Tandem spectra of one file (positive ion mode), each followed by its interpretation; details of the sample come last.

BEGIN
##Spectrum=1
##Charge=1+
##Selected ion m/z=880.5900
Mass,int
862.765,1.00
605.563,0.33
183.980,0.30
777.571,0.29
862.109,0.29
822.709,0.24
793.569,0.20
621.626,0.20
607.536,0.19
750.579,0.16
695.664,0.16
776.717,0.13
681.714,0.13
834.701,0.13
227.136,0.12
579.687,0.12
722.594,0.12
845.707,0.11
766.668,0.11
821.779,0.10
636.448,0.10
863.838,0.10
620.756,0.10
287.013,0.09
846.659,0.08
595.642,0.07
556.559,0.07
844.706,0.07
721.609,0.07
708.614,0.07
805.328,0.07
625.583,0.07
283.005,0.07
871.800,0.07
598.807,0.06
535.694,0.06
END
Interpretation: Fragment formulas: 750.579 C44H81NO6P+, 722.594 C43H80NO7+, 708.614 C43H82NO6+. Best ion formula, uncertain: C45H87NO13P+. Much of the strong signal is not assigned to this ion. Eluted at 1817 s.

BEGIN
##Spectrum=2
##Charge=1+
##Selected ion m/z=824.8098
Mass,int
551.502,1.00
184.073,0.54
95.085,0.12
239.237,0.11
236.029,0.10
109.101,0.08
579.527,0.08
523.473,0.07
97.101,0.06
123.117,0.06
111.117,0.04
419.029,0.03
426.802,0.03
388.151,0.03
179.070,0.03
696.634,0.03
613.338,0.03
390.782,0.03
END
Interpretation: Fragments with one fitting formula: 123.117 C9H15+, 109.101 C8H13+, 97.101 C7H13+, 95.085 C7H11+. No confident formula. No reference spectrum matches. Eluted at 4366 s.

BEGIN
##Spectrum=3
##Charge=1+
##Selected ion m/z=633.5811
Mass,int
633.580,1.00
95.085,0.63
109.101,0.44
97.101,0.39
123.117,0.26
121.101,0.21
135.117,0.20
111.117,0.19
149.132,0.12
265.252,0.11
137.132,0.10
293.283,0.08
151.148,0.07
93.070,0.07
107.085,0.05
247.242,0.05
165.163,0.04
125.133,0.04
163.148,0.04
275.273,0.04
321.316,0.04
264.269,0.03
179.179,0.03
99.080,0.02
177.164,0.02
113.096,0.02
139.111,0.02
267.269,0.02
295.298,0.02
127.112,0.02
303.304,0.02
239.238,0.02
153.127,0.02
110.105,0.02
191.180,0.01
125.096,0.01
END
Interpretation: Peaks explained: 109.101 C8H13+, 95.085 C7H11+. Best ion formula, uncertain: C41H77O4+. Eluted at 4305 s.

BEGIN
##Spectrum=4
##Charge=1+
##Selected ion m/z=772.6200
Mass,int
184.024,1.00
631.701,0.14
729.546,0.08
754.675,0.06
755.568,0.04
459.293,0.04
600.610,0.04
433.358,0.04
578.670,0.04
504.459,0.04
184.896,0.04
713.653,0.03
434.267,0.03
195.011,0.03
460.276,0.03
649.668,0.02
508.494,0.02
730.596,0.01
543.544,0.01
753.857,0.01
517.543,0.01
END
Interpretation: Best ion formula, uncertain: C44H87NO7P+. Eluted at 3899 s.

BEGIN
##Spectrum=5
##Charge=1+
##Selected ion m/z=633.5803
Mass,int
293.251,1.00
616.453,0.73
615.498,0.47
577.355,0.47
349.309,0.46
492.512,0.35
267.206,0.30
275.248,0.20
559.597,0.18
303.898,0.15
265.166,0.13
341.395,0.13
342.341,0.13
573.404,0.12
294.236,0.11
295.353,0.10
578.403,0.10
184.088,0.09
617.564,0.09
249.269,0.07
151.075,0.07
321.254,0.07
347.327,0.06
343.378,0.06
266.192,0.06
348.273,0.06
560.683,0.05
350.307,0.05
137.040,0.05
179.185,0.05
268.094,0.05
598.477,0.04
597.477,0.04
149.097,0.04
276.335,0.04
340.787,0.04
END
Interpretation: Best ion formula, uncertain: C41H77O4+. This scan alone may not settle the call. Much of the strong signal is not assigned to this ion. Eluted at 1989 s.

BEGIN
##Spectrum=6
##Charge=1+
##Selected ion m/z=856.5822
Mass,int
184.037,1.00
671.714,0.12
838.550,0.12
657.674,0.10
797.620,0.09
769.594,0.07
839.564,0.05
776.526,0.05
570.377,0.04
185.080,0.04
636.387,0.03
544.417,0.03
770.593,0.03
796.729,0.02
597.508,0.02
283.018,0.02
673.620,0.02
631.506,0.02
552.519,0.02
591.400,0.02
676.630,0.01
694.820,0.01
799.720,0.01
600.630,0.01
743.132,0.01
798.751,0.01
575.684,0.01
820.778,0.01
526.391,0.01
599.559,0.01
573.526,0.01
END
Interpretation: Tentatively the lipid PC 42:9 (C50H82NO8P, [M+H]+). Eluted at 2058 s.

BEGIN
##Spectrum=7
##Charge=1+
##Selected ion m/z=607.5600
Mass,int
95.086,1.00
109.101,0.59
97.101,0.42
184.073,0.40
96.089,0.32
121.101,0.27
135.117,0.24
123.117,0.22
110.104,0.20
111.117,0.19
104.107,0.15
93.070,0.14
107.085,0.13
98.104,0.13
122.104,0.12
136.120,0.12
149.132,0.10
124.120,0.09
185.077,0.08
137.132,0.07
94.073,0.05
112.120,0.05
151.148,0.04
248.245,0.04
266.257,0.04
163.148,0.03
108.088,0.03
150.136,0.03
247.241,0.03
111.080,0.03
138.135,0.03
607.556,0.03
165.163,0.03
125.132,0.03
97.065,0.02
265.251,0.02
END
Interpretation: Fragments with one fitting formula: 135.117 C10H15+, 121.101 C9H13+, 109.101 C8H13+, 97.101 C7H13+, 95.086 C7H11+. No confident formula. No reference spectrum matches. Eluted at 1706 s.

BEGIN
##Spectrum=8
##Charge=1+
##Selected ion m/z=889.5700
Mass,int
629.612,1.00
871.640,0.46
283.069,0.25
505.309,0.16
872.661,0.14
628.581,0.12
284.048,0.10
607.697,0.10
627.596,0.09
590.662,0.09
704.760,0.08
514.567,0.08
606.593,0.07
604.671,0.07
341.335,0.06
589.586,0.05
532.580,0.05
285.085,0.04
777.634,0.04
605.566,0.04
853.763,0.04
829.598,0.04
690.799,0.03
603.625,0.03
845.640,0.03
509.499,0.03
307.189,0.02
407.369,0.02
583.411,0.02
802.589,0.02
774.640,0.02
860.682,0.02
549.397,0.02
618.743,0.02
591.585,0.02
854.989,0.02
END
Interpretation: Best ion formula, uncertain: C47H84O13P+. What was isolated is the M+2 isotope of that ion. Eluted at 1921 s.

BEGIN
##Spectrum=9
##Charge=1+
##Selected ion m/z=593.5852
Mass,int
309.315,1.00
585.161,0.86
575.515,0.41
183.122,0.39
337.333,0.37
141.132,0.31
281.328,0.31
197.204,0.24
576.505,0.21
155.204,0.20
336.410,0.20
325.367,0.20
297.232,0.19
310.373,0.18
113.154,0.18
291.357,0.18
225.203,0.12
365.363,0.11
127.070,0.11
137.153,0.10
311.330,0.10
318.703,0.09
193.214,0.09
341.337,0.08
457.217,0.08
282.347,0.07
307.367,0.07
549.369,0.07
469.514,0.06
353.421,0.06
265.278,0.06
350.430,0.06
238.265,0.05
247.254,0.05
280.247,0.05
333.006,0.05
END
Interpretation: Fragment formulas: 311.330 C21H43O+, 309.315 C21H41O+. Best ion formula, uncertain: C39H77O3+. Much of the strong signal is not assigned to this ion. Eluted at 4316 s.

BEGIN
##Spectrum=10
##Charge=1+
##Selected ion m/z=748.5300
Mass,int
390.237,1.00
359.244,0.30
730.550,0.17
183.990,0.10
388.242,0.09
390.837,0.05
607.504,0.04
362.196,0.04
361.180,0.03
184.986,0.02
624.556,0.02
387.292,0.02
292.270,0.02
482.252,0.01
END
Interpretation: Best ion formula, uncertain: C43H75NO7P+. This scan alone may not settle the call. Eluted at 2343 s.

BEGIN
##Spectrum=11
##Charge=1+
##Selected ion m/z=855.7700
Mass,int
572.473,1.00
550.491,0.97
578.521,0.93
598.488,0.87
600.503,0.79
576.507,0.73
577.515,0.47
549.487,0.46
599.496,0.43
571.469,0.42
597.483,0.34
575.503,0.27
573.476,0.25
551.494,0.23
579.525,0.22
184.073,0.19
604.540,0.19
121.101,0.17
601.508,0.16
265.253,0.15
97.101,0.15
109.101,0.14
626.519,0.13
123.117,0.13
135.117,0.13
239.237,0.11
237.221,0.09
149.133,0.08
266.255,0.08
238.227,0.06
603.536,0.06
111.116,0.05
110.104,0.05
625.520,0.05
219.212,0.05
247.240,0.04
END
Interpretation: Fragments with one fitting formula: 135.117 C10H15+, 123.117 C9H15+, 121.101 C9H13+, 109.101 C8H13+, 97.101 C7H13+. No confident formula. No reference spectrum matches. Eluted at 4063 s.

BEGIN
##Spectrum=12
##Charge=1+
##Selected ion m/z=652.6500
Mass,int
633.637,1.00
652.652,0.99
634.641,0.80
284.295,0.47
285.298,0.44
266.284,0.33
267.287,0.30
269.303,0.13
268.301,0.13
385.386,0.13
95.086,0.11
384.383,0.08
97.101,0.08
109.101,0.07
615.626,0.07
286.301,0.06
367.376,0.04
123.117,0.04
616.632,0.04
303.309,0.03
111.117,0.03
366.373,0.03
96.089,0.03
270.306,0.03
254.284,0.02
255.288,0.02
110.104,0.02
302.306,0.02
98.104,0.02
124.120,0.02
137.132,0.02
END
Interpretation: Losses from the precursor: H2O to 634.641. The ion is C42H84NO3+. What was isolated is the M+2 isotope of that ion. Eluted at 3509 s.

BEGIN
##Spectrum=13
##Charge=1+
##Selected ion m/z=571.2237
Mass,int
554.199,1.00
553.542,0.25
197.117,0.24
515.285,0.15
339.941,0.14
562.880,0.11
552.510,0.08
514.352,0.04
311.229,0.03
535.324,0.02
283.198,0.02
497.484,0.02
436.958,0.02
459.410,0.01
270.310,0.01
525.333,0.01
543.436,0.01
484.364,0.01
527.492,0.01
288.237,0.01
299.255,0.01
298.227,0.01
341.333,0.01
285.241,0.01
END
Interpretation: Losses from the precursor: NH3 to 554.199. Formula candidates: C24H35N4O12+ 0.36. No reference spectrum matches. Eluted at 1615 s.

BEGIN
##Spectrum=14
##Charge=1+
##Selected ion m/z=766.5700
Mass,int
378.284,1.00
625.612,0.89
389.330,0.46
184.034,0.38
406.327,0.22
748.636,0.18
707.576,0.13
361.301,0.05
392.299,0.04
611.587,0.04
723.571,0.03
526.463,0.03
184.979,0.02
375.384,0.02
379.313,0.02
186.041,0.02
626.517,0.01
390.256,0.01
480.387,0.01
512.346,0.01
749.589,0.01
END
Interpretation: Best ion formula, uncertain: C44H81NO7P+. Eluted at 2996 s.

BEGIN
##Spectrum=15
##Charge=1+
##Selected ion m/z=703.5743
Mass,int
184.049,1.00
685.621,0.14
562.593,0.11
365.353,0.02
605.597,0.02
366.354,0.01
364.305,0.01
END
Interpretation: Tentatively the lipid PE-Cer 37:1;O2 (C39H79N2O6P, [M+H]+). Eluted at 2691 s.

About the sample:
Species: Homo sapiens
MS platform: LTQ Orbitrap Velos
Preparation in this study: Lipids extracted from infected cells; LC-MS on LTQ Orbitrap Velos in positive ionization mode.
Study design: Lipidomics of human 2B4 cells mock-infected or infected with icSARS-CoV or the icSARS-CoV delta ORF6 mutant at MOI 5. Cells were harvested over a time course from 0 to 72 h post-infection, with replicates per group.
Run details: treatment: icSARS-CoV infection; method: lipidomics, positive ionization, LTQ Orbitrap Velos; time: 72 h post-infection; strain: 2B4; material: cells; dose: MOI 5
Dataset: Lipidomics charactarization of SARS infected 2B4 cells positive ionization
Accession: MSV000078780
